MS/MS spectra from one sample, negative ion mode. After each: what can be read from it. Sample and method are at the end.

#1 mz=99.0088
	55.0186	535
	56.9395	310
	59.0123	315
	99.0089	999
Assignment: Ion C4H3O3-, likely [M-H]- of C4H4O3; structure open. Retention 585 s. Collision energy 40.

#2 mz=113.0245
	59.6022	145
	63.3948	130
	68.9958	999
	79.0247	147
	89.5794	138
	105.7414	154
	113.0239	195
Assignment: Ion formula C5H5O3-; adduct and structure open. A better scan would help confirm this. Much of the strong signal is not assigned to this ion. The spectrum may be mixed. Retention 586 s. Collision energy 40.

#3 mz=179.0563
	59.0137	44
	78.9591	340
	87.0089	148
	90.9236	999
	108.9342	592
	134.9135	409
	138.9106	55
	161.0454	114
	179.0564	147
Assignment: Ion formula C6H11O6-; adduct and structure open. Much of the strong signal is not assigned to this ion. The spectrum may be mixed. Retention 586 s. Collision energy 40.

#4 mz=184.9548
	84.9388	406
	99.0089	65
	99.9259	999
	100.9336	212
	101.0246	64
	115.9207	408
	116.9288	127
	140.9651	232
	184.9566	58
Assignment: Reads as inorganic or metal-containing ion. Retention 586 s. Collision energy 40.

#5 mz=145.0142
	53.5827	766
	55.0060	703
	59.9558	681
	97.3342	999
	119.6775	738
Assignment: Ion formula C5H5O5-; adduct and structure open. Another ion of the same compound would help confirm this. Much of the strong signal is not assigned to this ion. The spectrum may be mixed. Retention 586 s. Collision energy 40.

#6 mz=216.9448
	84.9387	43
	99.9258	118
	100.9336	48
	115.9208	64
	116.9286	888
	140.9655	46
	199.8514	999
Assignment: Reads as inorganic or metal-containing ion. The spectrum may be mixed. Retention 586 s. Collision energy 40.

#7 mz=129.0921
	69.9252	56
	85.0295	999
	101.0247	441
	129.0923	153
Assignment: Ion C7H13O2-, likely [M-H]- of C7H14O2; structure open. The spectrum may be mixed. Retention 586 s. Collision energy 40.
Annotated peaks: 85.0295: C4H5O2- (loss of C3H8); 129.0923: precursor

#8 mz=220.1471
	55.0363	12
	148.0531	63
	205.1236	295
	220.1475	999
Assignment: Ranked ion formulas (unconfirmed): C10H23NO2P-, score 0.08. The spectrum may be mixed. Retention 587 s. Collision energy 40.

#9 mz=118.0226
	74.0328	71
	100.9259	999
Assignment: Tentative composition C4H5O4-. The selected precursor is its M+1 isotope peak. The spectrum may be mixed. Retention 587 s. Collision energy 40.

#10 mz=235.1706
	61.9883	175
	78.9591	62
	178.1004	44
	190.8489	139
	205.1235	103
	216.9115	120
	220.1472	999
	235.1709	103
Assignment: Ranked ion formulas (unconfirmed): C15H23O2-, score 0.82. Retention 587 s. Collision energy 40.

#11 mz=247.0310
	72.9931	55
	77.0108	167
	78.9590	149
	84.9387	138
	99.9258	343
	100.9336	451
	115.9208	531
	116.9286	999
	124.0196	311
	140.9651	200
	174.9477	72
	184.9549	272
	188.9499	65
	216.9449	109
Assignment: Reads as inorganic or metal-containing ion. The spectrum may be mixed. Retention 587 s. Collision energy 40.

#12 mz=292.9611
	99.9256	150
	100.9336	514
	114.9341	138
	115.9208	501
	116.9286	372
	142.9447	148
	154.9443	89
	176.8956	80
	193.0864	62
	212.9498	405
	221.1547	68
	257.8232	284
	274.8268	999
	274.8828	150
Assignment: Reads as inorganic or metal-containing ion. Retention 588 s. Collision energy 40.

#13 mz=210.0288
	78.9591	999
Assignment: Ion C4H9N3O5P-, likely [M-H]- of C4H10N3O5P; structure open. Retention 588 s. Collision energy 40.
Structure candidates for C4H10N3O5P [M-H]-, most likely first: Phosphocreatine, CN(CC(=O)O)C(=N)NP(=O)(O)O, p=0.15; phosphono 2-[carbamimidoyl(methyl)amino]acetate, CN(CC(=O)OP(=O)(O)O)C(=N)N, p=0.03; not listed, p=0.82
Annotated peaks: 78.9591: O3P-

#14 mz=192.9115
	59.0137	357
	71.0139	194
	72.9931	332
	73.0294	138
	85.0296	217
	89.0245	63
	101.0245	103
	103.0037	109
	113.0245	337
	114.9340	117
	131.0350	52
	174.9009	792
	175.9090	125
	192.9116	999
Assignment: Reads as inorganic or metal-containing ion. A better scan would help confirm this. The spectrum may be mixed. Retention 588 s. Collision energy 40.

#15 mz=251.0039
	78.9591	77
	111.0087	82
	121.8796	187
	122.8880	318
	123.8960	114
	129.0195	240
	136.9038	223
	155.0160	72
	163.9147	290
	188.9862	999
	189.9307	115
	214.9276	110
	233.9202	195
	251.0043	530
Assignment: Reads as inorganic or metal-containing ion. The spectrum may be mixed. Retention 588 s. Collision energy 40.

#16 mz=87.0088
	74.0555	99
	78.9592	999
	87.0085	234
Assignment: Tentative composition C3H3O3-. Another ion of the same compound would help confirm this. The spectrum may be mixed. Retention 588 s. Collision energy 40.

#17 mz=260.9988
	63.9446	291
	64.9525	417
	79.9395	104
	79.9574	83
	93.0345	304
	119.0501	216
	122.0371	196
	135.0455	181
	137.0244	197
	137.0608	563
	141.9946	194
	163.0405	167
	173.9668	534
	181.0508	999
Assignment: No confident match or formula. The spectrum may be mixed. Retention 588 s. Collision energy 40.

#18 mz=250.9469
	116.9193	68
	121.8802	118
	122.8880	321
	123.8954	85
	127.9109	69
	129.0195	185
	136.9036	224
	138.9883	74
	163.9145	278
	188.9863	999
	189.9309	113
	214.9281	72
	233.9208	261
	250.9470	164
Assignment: Reads as inorganic or metal-containing ion. The spectrum may be mixed. Retention 588 s. Collision energy 40.

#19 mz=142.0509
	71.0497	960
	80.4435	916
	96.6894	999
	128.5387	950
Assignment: Ion formula C6H8NO3-; adduct and structure open. Another ion of the same compound would help confirm this. Much of the strong signal is not assigned to this ion. Retention 589 s. Collision energy 40.

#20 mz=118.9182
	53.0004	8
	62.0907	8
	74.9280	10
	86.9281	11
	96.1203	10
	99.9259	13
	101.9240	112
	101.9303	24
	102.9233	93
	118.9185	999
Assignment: Reads as inorganic or metal-containing ion. Retention 589 s. Collision energy 40.

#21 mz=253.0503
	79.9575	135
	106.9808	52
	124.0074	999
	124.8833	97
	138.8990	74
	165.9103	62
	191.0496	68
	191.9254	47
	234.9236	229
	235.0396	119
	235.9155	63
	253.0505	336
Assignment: Ranked ion formulas (unconfirmed): C7H13N2O6S-, score 0.44. Losses from the precursor: H2O to 235.0396, C5H7NO3 to 124.0074. Retention 589 s. Collision energy 40.

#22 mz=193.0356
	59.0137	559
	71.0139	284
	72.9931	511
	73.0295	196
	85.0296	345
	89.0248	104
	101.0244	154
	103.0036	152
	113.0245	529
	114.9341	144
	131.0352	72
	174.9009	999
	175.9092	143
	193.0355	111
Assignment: Ion formula C6H9O7-; adduct and structure open. Likely class: Organooxygen compounds. Retention 590 s. Collision energy 40.
Annotated peaks: 59.0137: C2H3O2-; 71.0139: C3H3O2-; 72.9931: C2HO3-; 73.0295: C3H5O2-; 85.0296: C4H5O2-; 89.0248: C3H5O3-; 101.0244: C4H5O3- (loss of C2H4O4); 103.0036: C3H3O4- (loss of C3H6O3); 113.0245: C5H5O3- (loss of CH4O4); 131.0352: C5H7O4- (loss of CH2O3); 193.0355: precursor

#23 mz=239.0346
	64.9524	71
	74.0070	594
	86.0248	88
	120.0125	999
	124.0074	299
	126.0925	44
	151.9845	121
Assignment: Tentative composition C6H11N2O6S-. The spectrum may be mixed. Retention 590 s. Collision energy 40.
Annotated peaks: 74.0070: C2H4NS-; 86.0248: C3H4NO2-; 120.0125: C3H6NO2S-; 124.0074: C2H6NO3S-

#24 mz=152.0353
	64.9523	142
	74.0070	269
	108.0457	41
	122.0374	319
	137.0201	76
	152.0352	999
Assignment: Ion formula C7H6NO3-; adduct and structure open. A better scan would help confirm this. Retention 590 s. Collision energy 40.

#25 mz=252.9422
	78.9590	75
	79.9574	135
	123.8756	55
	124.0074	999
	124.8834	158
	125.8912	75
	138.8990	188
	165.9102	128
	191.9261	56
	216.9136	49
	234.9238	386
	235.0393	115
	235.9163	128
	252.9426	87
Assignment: Reads as inorganic or metal-containing ion. The spectrum may be mixed. Retention 590 s. Collision energy 40.

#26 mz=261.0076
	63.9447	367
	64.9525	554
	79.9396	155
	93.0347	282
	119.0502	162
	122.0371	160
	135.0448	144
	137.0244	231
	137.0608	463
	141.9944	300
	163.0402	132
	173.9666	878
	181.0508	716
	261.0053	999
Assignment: Losses from the precursor: SO3 to 181.0508. The spectrum may be mixed. Retention 591 s. Collision energy 40.

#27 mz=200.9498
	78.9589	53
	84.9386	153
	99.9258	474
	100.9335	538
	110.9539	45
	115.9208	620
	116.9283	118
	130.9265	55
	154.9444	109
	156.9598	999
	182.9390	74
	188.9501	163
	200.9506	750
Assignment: Reads as inorganic or metal-containing ion. Retention 591 s. Collision energy 40.

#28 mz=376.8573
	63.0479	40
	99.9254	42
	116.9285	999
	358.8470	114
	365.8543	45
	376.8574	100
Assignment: Reads as inorganic or metal-containing ion. Retention 591 s. Collision energy 40.

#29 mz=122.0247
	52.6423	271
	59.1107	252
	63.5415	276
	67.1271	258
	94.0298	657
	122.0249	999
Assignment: Ion formula C6H4NO2-; adduct and structure open. A better scan would help confirm this. Retention 591 s. Collision energy 40.

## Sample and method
Mass spectrometer: Thermo Q Exactive HF-X Orbitrap
Preparation in this study: Serum extracted with 10 volumes ice-cold 80% methanol with 13C6-hippuric acid internal standard; HILIC (SeQuant ZIC-pHILIC) LC-MS on Q Exactive HF-X, full MS with polarity switching; pooled QC with data-dependent MS/MS.
Run type: pooled QC
Method: negative ion data-dependent MS/MS
Sample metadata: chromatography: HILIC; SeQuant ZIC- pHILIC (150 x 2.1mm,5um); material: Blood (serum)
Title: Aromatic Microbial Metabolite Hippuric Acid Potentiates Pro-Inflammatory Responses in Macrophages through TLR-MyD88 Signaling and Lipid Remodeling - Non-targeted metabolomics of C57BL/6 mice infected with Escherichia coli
